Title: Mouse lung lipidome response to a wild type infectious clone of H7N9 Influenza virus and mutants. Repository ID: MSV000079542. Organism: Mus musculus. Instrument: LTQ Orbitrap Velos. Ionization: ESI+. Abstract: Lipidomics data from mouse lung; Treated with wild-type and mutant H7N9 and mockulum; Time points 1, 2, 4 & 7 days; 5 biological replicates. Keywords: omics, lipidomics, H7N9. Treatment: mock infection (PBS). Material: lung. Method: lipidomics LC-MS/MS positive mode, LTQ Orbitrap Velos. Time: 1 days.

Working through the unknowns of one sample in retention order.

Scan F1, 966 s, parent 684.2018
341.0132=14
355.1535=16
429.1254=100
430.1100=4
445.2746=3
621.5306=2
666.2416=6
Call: Likely siloxane background ion. A better scan would help confirm this. (p = 0.93)

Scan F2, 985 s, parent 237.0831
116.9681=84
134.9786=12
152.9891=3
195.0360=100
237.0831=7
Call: Probably not a sample metabolite as such: calcium adduct ion, CaC8H21O3S+. (p = 0.93)

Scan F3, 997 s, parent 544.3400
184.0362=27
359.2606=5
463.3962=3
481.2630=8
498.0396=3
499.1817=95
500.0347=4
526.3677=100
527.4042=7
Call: The ion is C28H51NO7P+. A better scan would help confirm this. Some main peaks are unassigned, so the spectrum may be mixed.

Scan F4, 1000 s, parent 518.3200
104.1069=3
146.9817=73 [C2H5NaO4P+]
313.2736=41 [C19H37O3+]
335.2560=3
459.2478=100 [C21H41NaO7P+ (loss of C3H9N)]
518.3213=31 [C24H50NNaO7P+ precursor]
Call: C24H50NNaO7P+; most likely C24H50NO7P as [M+Na]+. No structure assigned. (p = 1.00)

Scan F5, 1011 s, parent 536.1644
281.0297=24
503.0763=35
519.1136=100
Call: Likely siloxane background ion. A better scan would help confirm this. (p = 0.93)

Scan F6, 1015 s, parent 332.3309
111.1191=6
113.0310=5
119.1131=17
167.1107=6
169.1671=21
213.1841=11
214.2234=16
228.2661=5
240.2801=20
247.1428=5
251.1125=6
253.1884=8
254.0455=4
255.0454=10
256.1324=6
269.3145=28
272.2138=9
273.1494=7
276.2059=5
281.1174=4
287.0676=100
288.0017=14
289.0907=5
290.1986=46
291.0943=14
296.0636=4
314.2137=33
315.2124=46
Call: Ion formula probably C23H42N+. A better scan would help confirm this. Some main peaks are unassigned, so the spectrum may be mixed.

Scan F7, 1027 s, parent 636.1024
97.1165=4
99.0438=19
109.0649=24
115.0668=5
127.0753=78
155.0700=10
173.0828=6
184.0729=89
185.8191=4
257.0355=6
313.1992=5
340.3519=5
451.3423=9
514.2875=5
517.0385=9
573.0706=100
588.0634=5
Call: Fragments with one fitting formula: 127.0753 C7H11O2+, 109.0649 C7H9O+.

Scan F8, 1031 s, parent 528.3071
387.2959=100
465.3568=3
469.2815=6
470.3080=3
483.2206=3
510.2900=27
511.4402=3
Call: The ion is C27H47NO7P+. A better scan would help confirm this.
